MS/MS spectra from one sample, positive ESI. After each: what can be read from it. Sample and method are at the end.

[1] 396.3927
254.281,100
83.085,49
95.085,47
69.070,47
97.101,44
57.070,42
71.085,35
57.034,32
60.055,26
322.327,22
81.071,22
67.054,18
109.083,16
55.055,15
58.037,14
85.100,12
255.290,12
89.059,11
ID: By mass alone: 97.101 C7H13+, 95.085 C7H11+, 83.085 C6H11+, 81.071 C6H9+, 71.085 C5H11+, 69.070 C5H9+, 57.070 C4H9+, 57.034 C3H5O+. It comes off at 4.8 min.

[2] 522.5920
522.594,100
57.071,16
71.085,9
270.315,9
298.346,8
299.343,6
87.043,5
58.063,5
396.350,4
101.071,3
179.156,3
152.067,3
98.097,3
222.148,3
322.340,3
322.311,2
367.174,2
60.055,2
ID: Ion formula C36H76N+; adduct and structure open. A better scan would help confirm this. It comes off at 5.1 min.

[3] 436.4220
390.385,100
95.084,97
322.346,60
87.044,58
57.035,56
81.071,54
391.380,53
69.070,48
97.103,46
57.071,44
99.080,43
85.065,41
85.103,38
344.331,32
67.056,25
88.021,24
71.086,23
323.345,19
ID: By mass alone: 87.044 C4H7O2+, 81.071 C6H9+, 71.086 C5H11+, 69.070 C5H9+, 57.071 C4H9+, 57.035 C3H5O+. It comes off at 5.1 min.

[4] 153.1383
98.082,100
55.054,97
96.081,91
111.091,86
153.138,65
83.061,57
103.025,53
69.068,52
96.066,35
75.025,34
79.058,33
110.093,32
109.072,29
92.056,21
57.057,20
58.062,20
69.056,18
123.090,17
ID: Losses from the precursor: C3H6 to 111.091. Ion formula C9H17N2+; adduct and structure open. A better scan would help confirm this. Confidence 0.97. It comes off at 5.6 min.

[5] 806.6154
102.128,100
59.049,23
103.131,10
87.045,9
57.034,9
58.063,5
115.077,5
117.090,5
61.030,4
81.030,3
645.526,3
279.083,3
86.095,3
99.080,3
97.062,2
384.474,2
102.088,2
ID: By mass alone: 102.128 C6H16N+, 87.045 C4H7O2+, 59.049 C3H7O+, 57.034 C3H5O+. It comes off at 5.7 min.

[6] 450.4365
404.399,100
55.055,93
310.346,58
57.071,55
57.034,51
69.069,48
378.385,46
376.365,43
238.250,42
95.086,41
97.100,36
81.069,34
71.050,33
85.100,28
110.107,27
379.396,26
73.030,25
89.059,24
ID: By mass alone: 97.100 C7H13+, 95.086 C7H11+, 85.100 C6H13+, 71.050 C4H7O+, 69.069 C5H9+, 57.071 C4H9+, 57.034 C3H5O+, 55.055 C4H7+. It comes off at 5.8 min.

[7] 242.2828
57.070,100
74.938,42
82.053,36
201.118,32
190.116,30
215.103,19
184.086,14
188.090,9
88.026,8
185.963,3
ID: Ion formula C16H36N+; adduct and structure open. Much of the strong signal is not assigned to this ion. It comes off at 6.0 min.

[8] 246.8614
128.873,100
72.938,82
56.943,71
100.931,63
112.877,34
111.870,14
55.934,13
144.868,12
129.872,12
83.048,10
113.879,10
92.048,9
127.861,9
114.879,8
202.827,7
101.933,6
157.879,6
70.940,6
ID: Likely inorganic or metal-containing ion. Confidence 0.80. It comes off at 6.2 min.

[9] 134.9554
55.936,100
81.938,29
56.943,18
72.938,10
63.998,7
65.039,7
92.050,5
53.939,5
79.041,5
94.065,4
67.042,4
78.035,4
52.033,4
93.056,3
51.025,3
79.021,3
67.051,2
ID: Likely iron adduct ion: FeC2H7OS+. Confidence 0.97. It comes off at 6.5 min.

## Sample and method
Species named by the depositors: Marine sponges, algae and tunicates
Study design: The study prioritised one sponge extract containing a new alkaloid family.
Method: UPLC-QTOF MS/MS, Agilent 6545
Extract: n-BuOH partition of EtOH extract
Material: marine sponge n-BuOH extract
Title: Marine Specimens Lab
Accession: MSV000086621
